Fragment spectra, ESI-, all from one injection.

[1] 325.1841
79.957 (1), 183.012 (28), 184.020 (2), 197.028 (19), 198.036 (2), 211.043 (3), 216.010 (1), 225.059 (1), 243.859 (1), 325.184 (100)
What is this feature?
Tentatively 4-dodecan-6-ylbenzenesulfonic acid, CCCCCCC(CCCCC)c1ccc(S(=O)(=O)O)cc1 or a related isomer (C18H30O3S, [M-H]-). Retention time: 9.2 min. Collision energy 40.
Fragment ions: 183.012 = C8H7O3S- (loss of C10H22) | 197.028 = C9H9O3S- (loss of C9H20) | 211.043 = C10H11O3S- (loss of C8H18) | 225.059 = C11H13O3S- (loss of C7H16) | 325.184 = precursor
Chance of each structure for C18H30O3S [M-H]-: 4-dodecan-3-ylbenzenesulfonic acid, CCCCCCCCCC(CC)c1ccc(S(=O)(=O)O)cc1 (0.30) | 4-dodecan-2-ylbenzenesulfonic acid, CCCCCCCCCCC(C)c1ccc(S(=O)(=O)O)cc1 (0.09) | 4-dodecan-6-ylbenzenesulfonic acid, CCCCCCC(CCCCC)c1ccc(S(=O)(=O)O)cc1 (0.03) | 4-(4,6,8-trimethylnonan-3-yl)benzenesulfonic acid, CCC(c1ccc(S(=O)(=O)O)cc1)C(C)CC(C)CC(C)C (0.03) | something else (0.55)

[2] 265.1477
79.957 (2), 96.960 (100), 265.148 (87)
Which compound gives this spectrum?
Tentative composition C12H25O4S-. Retention time: 9.0 min. Collision energy 40.
Fragment ions: 96.960 = HO4S- (loss of C12H24) | 265.148 = precursor
Chance of each structure for C12H26O4S [M-H]-: dodecan-6-yl hydrogen sulfate, CCCCCCC(CCCCC)OS(=O)(=O)O (0.10) | dodecan-5-yl hydrogen sulfate, CCCCCCCC(CCCC)OS(=O)(=O)O (0.06) | Dodecyl sulfate, CCCCCCCCCCCCOS(=O)(=O)O (0.06) | 2-methylundecyl hydrogen sulfate, CCCCCCCCCC(C)COS(=O)(=O)O (0.05) | 7-methylundecyl hydrogen sulfate, CCCCC(C)CCCCCCOS(=O)(=O)O (0.04) | something else (0.69)

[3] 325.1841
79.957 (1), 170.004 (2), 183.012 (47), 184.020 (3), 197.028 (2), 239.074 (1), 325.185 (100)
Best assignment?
Tentatively 4-dodecan-6-ylbenzenesulfonic acid, CCCCCCC(CCCCC)c1ccc(S(=O)(=O)O)cc1 or a related isomer (C18H30O3S, [M-H]-). Class: Benzene and substituted derivatives. Retention time: 9.8 min. Collision energy 40.
Fragment ions: 183.012 = C8H7O3S- (loss of C10H22) | 197.028 = C9H9O3S- (loss of C9H20) | 325.185 = precursor
Chance of each structure for C18H30O3S [M-H]-: 4-dodecan-3-ylbenzenesulfonic acid, CCCCCCCCCC(CC)c1ccc(S(=O)(=O)O)cc1 (0.30) | 4-dodecan-2-ylbenzenesulfonic acid, CCCCCCCCCCC(C)c1ccc(S(=O)(=O)O)cc1 (0.09) | 4-dodecan-6-ylbenzenesulfonic acid, CCCCCCC(CCCCC)c1ccc(S(=O)(=O)O)cc1 (0.03) | 4-(4,6,8-trimethylnonan-3-yl)benzenesulfonic acid, CCC(c1ccc(S(=O)(=O)O)cc1)C(C)CC(C)CC(C)C (0.03) | something else (0.55)

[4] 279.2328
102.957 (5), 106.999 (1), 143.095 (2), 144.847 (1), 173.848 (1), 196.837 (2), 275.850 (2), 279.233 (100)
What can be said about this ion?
Tentative composition C18H31O2-. Retention time: 9.0 min. Collision energy 40.

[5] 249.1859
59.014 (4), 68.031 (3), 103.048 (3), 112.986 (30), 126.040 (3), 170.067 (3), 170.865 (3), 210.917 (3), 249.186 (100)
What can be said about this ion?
Composition C16H25O2-; not identified further. This scan alone may not settle the call. Retention time: 9.3 min. Collision energy 40.

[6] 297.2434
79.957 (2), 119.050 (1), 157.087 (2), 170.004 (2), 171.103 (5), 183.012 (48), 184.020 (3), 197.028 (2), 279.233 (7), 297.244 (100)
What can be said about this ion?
Composition C18H33O3-; not identified further. Retention time: 9.1 min. Collision energy 40.

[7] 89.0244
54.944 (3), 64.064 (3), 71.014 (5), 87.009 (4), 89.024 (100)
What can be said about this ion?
Tentatively Dihydroxyacetone, O=C(CO)CO or a related isomer (C3H6O3, [M-H]-). Retention time: 9.5 min. Collision energy 40.

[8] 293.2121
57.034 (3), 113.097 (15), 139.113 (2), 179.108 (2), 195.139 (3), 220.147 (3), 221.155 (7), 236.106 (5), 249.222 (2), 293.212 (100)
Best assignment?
Probably FA 18:3;O, C18H30O3, as [M-H]-. Retention time: 8.8 min. Collision energy 40.
Fragment ions: 57.034 = C3H5O- | 113.097 = C7H13O- (loss of C11H16O2) | 139.113 = C9H15O- (loss of C9H14O2) | 179.108 = C11H15O2- (loss of C7H14O) | 195.139 = C12H19O2- (loss of C6H10O) | 220.147 = C14H20O2-• | 221.155 = C14H21O2- (loss of C4H8O) | 249.222 = C17H29O- (loss of CO2) | 293.212 = precursor

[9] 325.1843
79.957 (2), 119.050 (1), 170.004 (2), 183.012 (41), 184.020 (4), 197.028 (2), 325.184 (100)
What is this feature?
Tentatively 4-dodecan-6-ylbenzenesulfonic acid, CCCCCCC(CCCCC)c1ccc(S(=O)(=O)O)cc1 or a related isomer (C18H30O3S, [M-H]-). Retention time: 9.6 min. Collision energy 40.
Fragment ions: 183.012 = C8H7O3S- (loss of C10H22) | 197.028 = C9H9O3S- (loss of C9H20) | 325.184 = precursor
Chance of each structure for C18H30O3S [M-H]-: 4-dodecan-3-ylbenzenesulfonic acid, CCCCCCCCCC(CC)c1ccc(S(=O)(=O)O)cc1 (0.30) | 4-dodecan-2-ylbenzenesulfonic acid, CCCCCCCCCCC(C)c1ccc(S(=O)(=O)O)cc1 (0.09) | 4-dodecan-6-ylbenzenesulfonic acid, CCCCCCC(CCCCC)c1ccc(S(=O)(=O)O)cc1 (0.03) | 4-(4,6,8-trimethylnonan-3-yl)benzenesulfonic acid, CCC(c1ccc(S(=O)(=O)O)cc1)C(C)CC(C)CC(C)C (0.03) | something else (0.55)

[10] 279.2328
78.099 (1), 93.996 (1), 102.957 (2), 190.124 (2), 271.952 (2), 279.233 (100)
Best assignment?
Tentative composition C18H31O2-. Retention time: 8.9 min. Collision energy 40.

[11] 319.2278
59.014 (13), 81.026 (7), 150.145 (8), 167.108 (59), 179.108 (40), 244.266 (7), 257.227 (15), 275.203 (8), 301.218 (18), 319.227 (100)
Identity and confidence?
Tentative composition C18H32NaO3-. Another ion of the same compound would help confirm this. Retention time: 9.0 min. Collision energy 40.
Fragment ions: 59.014 = C2H3O2- | 167.108 = C10H15O2- (loss of C8H17NaO) | 179.108 = C11H15O2- (loss of C7H17NaO) | 319.227 = precursor

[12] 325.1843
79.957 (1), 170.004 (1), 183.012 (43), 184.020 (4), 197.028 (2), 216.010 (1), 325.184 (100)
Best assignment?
Tentatively 4-dodecan-6-ylbenzenesulfonic acid, CCCCCCC(CCCCC)c1ccc(S(=O)(=O)O)cc1 or a related isomer (C18H30O3S, [M-H]-). Class: Benzene and substituted derivatives. Retention time: 9.5 min. Collision energy 40.
Fragment ions: 183.012 = C8H7O3S- (loss of C10H22) | 197.028 = C9H9O3S- (loss of C9H20) | 325.184 = precursor
Chance of each structure for C18H30O3S [M-H]-: 4-dodecan-3-ylbenzenesulfonic acid, CCCCCCCCCC(CC)c1ccc(S(=O)(=O)O)cc1 (0.30) | 4-dodecan-2-ylbenzenesulfonic acid, CCCCCCCCCCC(C)c1ccc(S(=O)(=O)O)cc1 (0.09) | 4-dodecan-6-ylbenzenesulfonic acid, CCCCCCC(CCCCC)c1ccc(S(=O)(=O)O)cc1 (0.03) | 4-(4,6,8-trimethylnonan-3-yl)benzenesulfonic acid, CCC(c1ccc(S(=O)(=O)O)cc1)C(C)CC(C)CC(C)C (0.03) | something else (0.55)

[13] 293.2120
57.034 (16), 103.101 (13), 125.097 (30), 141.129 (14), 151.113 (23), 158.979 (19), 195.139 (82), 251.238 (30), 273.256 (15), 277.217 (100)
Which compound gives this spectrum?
Tentative composition C18H29O3-. The spectrum may be mixed. Retention time: 9.1 min. Collision energy 40.

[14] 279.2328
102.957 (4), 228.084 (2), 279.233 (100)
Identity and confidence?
Tentative composition C18H31O2-. This scan alone may not settle the call. Retention time: 9.1 min. Collision energy 40.

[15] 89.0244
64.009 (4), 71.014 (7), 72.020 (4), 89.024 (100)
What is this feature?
Likely formula C3H6O3 ([M-H]-, ion C3H5O3-). Retention time: 9.1 min. Collision energy 40.

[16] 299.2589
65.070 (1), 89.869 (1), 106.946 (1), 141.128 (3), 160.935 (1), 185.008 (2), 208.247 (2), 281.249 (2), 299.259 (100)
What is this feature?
Composition C18H35O3-; not identified further. Retention time: 9.4 min. Collision energy 40.

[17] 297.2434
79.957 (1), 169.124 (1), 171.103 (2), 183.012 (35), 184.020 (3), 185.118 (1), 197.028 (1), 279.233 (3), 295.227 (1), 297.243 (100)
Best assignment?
Composition C18H33O3-; not identified further. Retention time: 9.1 min. Collision energy 40.

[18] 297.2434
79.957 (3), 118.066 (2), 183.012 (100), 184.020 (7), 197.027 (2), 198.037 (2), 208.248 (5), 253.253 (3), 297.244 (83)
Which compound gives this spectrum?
Composition C18H33O3-; not identified further. The spectrum may be mixed. Retention time: 9.3 min. Collision energy 40.

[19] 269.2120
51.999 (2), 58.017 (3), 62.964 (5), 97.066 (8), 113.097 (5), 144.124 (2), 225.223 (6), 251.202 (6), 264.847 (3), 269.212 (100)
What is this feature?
Tentative composition C16H29O3-. Retention time: 8.9 min. Collision energy 40.
Fragment ions: 97.066 = C6H9O- (loss of C10H20O2) | 113.097 = C7H13O- (loss of C9H16O2) | 225.223 = C15H29O- (loss of CO2) | 251.202 = C16H27O2- (loss of H2O) | 269.212 = precursor
Chance of each structure for C16H30O3 [M-H]-: 11-Oxohexadecanoic acid, CCCCCC(=O)CCCCCCCCCC(=O)O (0.22) | 7-Keto palmitic acid, CCCCCCCCCC(=O)CCCCCC(=O)O (0.08) | 9-Oxohexadecanoic acid, CCCCCCCC(=O)CCCCCCCC(=O)O (0.04) | something else (0.66)

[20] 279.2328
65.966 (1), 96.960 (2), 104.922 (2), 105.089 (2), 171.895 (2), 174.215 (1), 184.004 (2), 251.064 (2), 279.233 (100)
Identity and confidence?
Tentative composition C18H31O2-. Retention time: 9.2 min. Collision energy 40.

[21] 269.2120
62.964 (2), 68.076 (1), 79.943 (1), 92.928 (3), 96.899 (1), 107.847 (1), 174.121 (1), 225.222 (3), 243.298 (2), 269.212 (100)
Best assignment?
Tentative composition C16H29O3-. This scan alone may not settle the call. Retention time: 8.7 min. Collision energy 40.

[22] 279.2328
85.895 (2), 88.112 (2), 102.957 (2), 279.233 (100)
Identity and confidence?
Tentative composition C18H31O2-. Retention time: 9.3 min. Collision energy 40.

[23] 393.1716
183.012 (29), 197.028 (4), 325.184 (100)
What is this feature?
Tentatively 4-dodecan-6-ylbenzenesulfonic acid, CCCCCCC(CCCCC)c1ccc(S(=O)(=O)O)cc1 or a related isomer (C18H30O3S, [M-H+HCOONa]-). Another ion of the same compound would help confirm this. Retention time: 9.3 min. Collision energy 40.
Fragment ions: 183.012 = C8H7O3S- | 197.028 = C9H9O3S- (loss of C10H21NaO2) | 325.184 = C18H29O3S- (loss of CHNaO2)

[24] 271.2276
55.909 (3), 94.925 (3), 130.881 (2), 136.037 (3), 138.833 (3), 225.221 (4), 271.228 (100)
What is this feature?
Composition C16H31O3-; not identified further. This scan alone may not settle the call. Retention time: 8.8 min. Collision energy 40.

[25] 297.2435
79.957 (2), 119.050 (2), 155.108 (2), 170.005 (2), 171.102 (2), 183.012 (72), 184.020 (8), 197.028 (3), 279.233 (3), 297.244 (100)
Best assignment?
Composition C18H33O3-; not identified further. Retention time: 9.2 min. Collision energy 40.

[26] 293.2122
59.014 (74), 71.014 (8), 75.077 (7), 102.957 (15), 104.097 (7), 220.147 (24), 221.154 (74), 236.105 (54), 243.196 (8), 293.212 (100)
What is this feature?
Tentative composition C18H29O3-. Retention time: 9.1 min. Collision energy 40.
Fragment ions: 59.014 = C2H3O2- | 71.014 = C3H3O2- | 220.147 = C14H20O2-• | 221.154 = C14H21O2- (loss of C4H8O) | 243.196 = C14H27O3- (loss of C4H2) | 293.212 = precursor

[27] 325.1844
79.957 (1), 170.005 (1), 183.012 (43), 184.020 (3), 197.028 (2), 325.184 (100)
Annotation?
Tentatively 4-dodecan-6-ylbenzenesulfonic acid, CCCCCCC(CCCCC)c1ccc(S(=O)(=O)O)cc1 or a related isomer (C18H30O3S, [M-H]-). Class: Benzene and substituted derivatives. Retention time: 9.6 min. Collision energy 40.
Fragment ions: 183.012 = C8H7O3S- (loss of C10H22) | 325.184 = precursor
Chance of each structure for C18H30O3S [M-H]-: 4-dodecan-3-ylbenzenesulfonic acid, CCCCCCCCCC(CC)c1ccc(S(=O)(=O)O)cc1 (0.30) | 4-dodecan-2-ylbenzenesulfonic acid, CCCCCCCCCCC(C)c1ccc(S(=O)(=O)O)cc1 (0.09) | 4-dodecan-6-ylbenzenesulfonic acid, CCCCCCC(CCCCC)c1ccc(S(=O)(=O)O)cc1 (0.03) | 4-(4,6,8-trimethylnonan-3-yl)benzenesulfonic acid, CCC(c1ccc(S(=O)(=O)O)cc1)C(C)CC(C)CC(C)C (0.03) | something else (0.55)

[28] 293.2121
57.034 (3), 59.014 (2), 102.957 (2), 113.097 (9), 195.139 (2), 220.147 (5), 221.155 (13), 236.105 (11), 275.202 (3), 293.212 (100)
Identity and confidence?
Tentative composition C16H30NaO3-. Another ion of the same compound would help confirm this. Retention time: 8.8 min. Collision energy 40.

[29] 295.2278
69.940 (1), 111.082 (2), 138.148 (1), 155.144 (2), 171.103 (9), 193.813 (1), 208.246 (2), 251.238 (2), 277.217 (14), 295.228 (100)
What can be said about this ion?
A weak lead: FA 18:2;O, C18H32O3, [M-H]-. Retention time: 9.2 min. Collision energy 40.
Fragment ions: 111.082 = C7H11O- (loss of C11H20O2) | 155.144 = C10H19O- (loss of C8H12O2) | 171.103 = C9H15O3- (loss of C9H16) | 251.238 = C17H31O- (loss of CO2) | 277.217 = C18H29O2- (loss of H2O) | 295.228 = precursor

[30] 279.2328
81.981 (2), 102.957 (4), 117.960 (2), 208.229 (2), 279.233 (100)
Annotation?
Tentative composition C18H31O2-. Retention time: 9.1 min. Collision energy 40.

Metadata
Species: Mus musculus
MS platform: Thermo Q Exactive HF hybrid Orbitrap
Preparation in this study: Tissue homogenized in methanol-acetonitrile-water, freeze-dried, redissolved in 50% methanol; UPLC BEH C18 with Q Exactive HF, positive and negative mode, DDA MS1 120,000 resolution, m/z 70-1050.
Time: 2 days
Material: brown adipose tissue
Method: negative mode, BEH C18
Treatment: room temperature control 23 C
Genotype: wild type
Dataset: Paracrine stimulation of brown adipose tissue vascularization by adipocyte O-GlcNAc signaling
